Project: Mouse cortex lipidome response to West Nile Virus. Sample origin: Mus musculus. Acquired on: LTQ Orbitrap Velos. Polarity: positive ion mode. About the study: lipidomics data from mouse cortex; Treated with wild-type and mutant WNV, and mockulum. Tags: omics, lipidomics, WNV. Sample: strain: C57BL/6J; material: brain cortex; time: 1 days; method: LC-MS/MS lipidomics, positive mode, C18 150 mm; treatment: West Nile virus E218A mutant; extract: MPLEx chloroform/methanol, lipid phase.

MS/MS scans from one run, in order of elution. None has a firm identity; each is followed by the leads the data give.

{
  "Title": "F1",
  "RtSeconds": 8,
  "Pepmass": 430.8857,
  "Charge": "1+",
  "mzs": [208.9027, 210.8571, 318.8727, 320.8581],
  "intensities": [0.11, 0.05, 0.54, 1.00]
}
Reads as inorganic or metal-containing ion. A better scan would help confirm this. Confidence 0.78.

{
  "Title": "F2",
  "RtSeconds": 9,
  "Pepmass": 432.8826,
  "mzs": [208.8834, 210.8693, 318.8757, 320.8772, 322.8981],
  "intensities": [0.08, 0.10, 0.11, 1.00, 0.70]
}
Reads as inorganic or metal-containing ion. A better scan would help confirm this. Confidence 0.78.

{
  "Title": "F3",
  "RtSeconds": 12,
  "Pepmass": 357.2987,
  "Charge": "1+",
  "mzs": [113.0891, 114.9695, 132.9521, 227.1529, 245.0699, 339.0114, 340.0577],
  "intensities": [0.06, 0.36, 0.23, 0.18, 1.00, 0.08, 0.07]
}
Ion formula probably C21H41O4+. A better scan would help confirm this. Much of the strong signal is not assigned to this ion.
